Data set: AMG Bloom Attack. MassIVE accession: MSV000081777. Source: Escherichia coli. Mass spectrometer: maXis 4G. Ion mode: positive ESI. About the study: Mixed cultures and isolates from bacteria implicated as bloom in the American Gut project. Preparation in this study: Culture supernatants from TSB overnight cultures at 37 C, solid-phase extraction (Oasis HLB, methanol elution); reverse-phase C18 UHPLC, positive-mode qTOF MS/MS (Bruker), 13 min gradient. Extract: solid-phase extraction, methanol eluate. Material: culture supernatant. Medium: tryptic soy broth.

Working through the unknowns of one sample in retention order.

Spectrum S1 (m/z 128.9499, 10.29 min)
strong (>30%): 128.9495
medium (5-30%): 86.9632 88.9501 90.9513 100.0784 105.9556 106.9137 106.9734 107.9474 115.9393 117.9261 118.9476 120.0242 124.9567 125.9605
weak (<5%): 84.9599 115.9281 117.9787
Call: Ion formula probably C2H3Cl2O2+. This scan alone may not settle the call.

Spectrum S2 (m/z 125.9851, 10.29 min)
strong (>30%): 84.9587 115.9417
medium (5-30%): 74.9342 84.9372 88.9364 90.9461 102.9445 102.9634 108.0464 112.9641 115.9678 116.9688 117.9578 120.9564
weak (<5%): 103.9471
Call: Likely inorganic or metal-containing ion. (p = 0.80)

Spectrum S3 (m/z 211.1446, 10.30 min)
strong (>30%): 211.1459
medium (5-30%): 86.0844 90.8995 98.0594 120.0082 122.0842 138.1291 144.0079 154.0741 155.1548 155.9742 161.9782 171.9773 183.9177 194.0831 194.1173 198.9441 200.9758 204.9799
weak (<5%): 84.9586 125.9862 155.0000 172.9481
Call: Ion C11H19N2O2+, likely [M+H]+ of C11H18N2O2; structure open.

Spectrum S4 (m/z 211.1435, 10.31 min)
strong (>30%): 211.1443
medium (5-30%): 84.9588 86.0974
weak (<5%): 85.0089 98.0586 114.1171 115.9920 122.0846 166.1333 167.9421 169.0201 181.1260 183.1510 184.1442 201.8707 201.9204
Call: The ion is C11H19N2O2+. This scan alone may not settle the call.

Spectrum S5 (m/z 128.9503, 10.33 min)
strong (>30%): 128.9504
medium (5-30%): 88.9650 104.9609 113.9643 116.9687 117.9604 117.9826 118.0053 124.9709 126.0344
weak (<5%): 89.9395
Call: Ion formula probably C2H3Cl2O2+. This scan alone may not settle the call.

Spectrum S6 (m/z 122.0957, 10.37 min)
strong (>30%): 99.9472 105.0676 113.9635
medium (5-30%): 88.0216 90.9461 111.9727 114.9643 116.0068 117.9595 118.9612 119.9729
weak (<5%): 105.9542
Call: The ion is C8H12N+. This scan alone may not settle the call. Some main peaks are unassigned, so the spectrum may be mixed.

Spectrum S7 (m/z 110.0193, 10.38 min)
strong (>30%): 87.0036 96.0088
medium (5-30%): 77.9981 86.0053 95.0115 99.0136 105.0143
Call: Likely magnesium adduct ion: MgC2H7O2Na+. (p = 0.81)

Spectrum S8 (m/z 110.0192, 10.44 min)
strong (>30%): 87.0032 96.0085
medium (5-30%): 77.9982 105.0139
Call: Likely magnesium adduct ion: MgC2H4N3O+. This scan alone may not settle the call. (p = 0.90)
